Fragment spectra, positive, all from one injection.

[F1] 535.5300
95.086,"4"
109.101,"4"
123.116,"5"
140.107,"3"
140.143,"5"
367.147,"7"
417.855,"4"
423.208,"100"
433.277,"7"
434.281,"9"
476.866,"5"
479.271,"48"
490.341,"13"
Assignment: Small ions: 140.143 C9H18N+, 123.116 C9H15+. Observed at 42.4 min.

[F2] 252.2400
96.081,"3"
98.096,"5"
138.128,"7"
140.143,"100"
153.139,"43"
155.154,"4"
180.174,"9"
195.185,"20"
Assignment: Unknown. Observed at 42.5 min.

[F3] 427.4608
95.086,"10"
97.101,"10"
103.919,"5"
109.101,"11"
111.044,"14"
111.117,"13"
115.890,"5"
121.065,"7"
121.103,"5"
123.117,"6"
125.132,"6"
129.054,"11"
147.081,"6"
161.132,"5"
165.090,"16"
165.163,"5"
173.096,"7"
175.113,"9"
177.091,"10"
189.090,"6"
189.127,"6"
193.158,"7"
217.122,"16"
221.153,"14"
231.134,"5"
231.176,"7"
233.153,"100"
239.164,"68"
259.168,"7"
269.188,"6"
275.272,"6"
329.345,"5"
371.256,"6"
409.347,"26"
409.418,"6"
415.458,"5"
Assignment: Small ions: 125.132 C9H17+, 123.117 C9H15+, 111.117 C8H15+, 109.101 C8H13+, 97.101 C7H13+, 95.086 C7H11+. Observed at 42.5 min.

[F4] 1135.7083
167.033,"4"
252.268,"9" C17H34N+
256.263,"3"
264.268,"100" C18H34N+
274.092,"16" C11H16NO7+
282.279,"13" C18H36NO+
292.103,"4" C11H18NO8+
502.498,"6" C34H64NO+
504.513,"7" C34H66NO+
520.508,"13"
Assignment: [M+H-H2O]+ of C57H104N2O21; a weak lead is GM3 d18:1/16:0, CCCCCCCCCCCCCC=CC(O)C(COC1OC(CO)C(OC2OC(CO)C(O)C(OC3(C(=O)O)CC(O)C(NC(C)=O)C(C(O)C(O)CO)O3)C2O)C(O)C1O)NC(=O)CCCCCCCCCCCCCCC or something close to it. Likely class: Sphingolipids. Observed at 42.6 min.
Possible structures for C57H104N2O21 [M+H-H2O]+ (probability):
- GM3 d18:1/16:0, CCCCCCCCCCCCCC=CC(O)C(COC1OC(CO)C(OC2OC(CO)C(O)C(OC3(C(=O)O)CC(O)C(NC(C)=O)C(C(O)C(O)CO)O3)C2O)C(O)C1O)NC(=O)CCCCCCCCCCCCCCC 30%
- not listed 70%

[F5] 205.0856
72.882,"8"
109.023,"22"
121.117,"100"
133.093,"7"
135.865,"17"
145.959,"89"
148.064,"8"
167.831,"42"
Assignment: Composition C12H13O3+; not identified further. A better scan would help confirm this. Much of the strong signal is not assigned to this ion. Observed at 42.7 min.

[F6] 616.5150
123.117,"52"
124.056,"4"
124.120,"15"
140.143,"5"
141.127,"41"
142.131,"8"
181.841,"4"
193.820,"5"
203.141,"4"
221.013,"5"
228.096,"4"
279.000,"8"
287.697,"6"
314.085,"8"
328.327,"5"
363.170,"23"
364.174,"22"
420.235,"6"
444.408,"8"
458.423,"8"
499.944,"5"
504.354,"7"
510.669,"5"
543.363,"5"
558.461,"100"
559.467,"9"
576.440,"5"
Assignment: Small ions: 140.143 C9H18N+, 123.117 C9H15+. Observed at 42.8 min.

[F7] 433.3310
95.086,"23" C7H11+
97.101,"21" C7H13+
98.096,"13"
98.984,"100"
107.086,"16" C8H11+
109.101,"33" C8H13+
111.080,"7" C7H11O+
111.117,"17" C8H15+
118.122,"21"
119.126,"12"
121.101,"25" C9H13+
123.080,"9" C8H11O+
123.117,"38" C9H15+
125.096,"10" C8H13O+
135.081,"9" C9H11O+
135.116,"11" C10H15+
137.096,"11" C9H13O+
137.132,"15" C10H17+
139.075,"13" C8H11O2+
139.112,"7" C9H15O+
149.023,"18" C8H5O3+
149.059,"7" C9H9O2+
149.132,"13" C11H17+
151.148,"8" C11H19+
153.091,"9" C9H13O2+
163.148,"9" C12H19+
165.164,"8" C12H21+
167.107,"6" C10H15O2+
177.164,"8" C13H21+
181.122,"7" C11H17O2+
315.345,"10"
316.348,"14"
375.364,"8"
376.356,"23"
415.403,"11"
416.389,"23"
Assignment: Ion formula probably C27H45O4+. Observed at 42.9 min.

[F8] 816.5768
110.096,"17" C7H12N+
113.107,"4"
139.123,"4"
182.165,"7"
184.073,"100" C5H15NO4P+
185.076,"4"
461.200,"5"
462.208,"6"
Assignment: Tentatively the lipid PC 36:3;O2 (C44H82NO10P, [M+H]+). A better scan would help confirm this. Observed at 43.0 min.

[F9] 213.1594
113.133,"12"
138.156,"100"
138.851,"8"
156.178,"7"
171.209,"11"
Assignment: Composition C11H21N2O2+; not identified further. A better scan would help confirm this. Much of the strong signal is not assigned to this ion. Observed at 43.0 min.

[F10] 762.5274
184.073,"100" C5H15NO4P+
185.076,"11"
186.077,"3"
264.268,"25" C18H34N+
502.498,"6" C34H64NO+
Assignment: Likely formula C40H76NO10P ([M+H]+, ion C40H77NO10P+). Observed at 43.1 min.

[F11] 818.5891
120.966,"6"
184.073,"100" C5H15NO4P+
337.274,"7" C21H37O3+
338.276,"6"
361.273,"6" C23H37O3+
362.275,"5"
457.232,"23"
458.235,"21"
481.231,"16"
482.235,"18"
Assignment: Ion formula probably C44H85NO10P+. Observed at 43.2 min.

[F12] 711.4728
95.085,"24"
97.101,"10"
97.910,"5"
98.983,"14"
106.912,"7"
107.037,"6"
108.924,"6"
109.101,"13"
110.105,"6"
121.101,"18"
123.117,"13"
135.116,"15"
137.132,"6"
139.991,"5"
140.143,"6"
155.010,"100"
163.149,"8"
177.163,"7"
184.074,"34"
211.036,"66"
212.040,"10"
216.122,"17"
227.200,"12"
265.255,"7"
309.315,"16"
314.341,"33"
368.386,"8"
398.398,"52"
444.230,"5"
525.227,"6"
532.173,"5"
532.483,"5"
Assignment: Small ions: 163.149 C12H19+, 140.143 C9H18N+, 137.132 C10H17+, 135.116 C10H15+, 123.117 C9H15+, 121.101 C9H13+, 109.101 C8H13+, 97.101 C7H13+, 95.085 C7H11+. Observed at 43.2 min.

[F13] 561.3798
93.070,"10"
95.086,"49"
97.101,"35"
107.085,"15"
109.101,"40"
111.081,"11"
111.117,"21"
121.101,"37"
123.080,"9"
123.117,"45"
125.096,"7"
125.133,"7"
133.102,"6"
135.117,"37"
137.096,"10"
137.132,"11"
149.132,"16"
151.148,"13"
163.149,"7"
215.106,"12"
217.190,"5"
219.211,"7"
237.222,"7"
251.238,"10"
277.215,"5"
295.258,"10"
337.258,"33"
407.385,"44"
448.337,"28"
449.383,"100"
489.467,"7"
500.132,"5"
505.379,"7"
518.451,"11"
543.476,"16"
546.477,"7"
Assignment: Small ions: 163.149 C12H19+, 151.148 C11H19+, 149.132 C11H17+, 137.132 C10H17+, 135.117 C10H15+, 133.102 C10H13+, 125.133 C9H17+, 123.117 C9H15+, 121.101 C9H13+, 111.117 C8H15+, 111.081 C7H11O+, 109.101 C8H13+, 107.085 C8H11+, 97.101 C7H13+, 95.086 C7H11+, 93.070 C7H9+. Observed at 43.2 min.

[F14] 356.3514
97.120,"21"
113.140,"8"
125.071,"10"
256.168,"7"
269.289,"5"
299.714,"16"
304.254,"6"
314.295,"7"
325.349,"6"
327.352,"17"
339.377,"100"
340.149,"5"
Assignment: Composition C22H46NO2+; not identified further. Much of the strong signal is not assigned to this ion. Observed at 43.3 min.

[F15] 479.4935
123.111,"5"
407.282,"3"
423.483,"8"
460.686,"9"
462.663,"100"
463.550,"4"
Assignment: Composition C31H63N2O+; not identified further. A better scan would help confirm this. Much of the strong signal is not assigned to this ion. Observed at 43.4 min.

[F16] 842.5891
104.106,"3"
120.966,"4"
124.999,"4"
184.073,"100" C5H15NO4P+
361.274,"7" C23H37O3+
362.277,"9"
383.255,"4"
384.261,"5"
463.222,"6" C25H36O6P+
464.220,"4"
481.232,"40"
482.235,"44"
657.579,"4"
659.518,"3"
701.538,"3"
Assignment: Likely the lipid PS 40:3 (C46H84NO10P, [M+H]+). Observed at 43.4 min.

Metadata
Species: Homo sapiens
Instrument: LTQ Orbitrap Velos
Method: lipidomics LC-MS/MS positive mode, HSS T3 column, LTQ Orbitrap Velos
Time: 36 h
Treatment: icMERS-CoV infection
Material: primary human airway epithelial cells
Study: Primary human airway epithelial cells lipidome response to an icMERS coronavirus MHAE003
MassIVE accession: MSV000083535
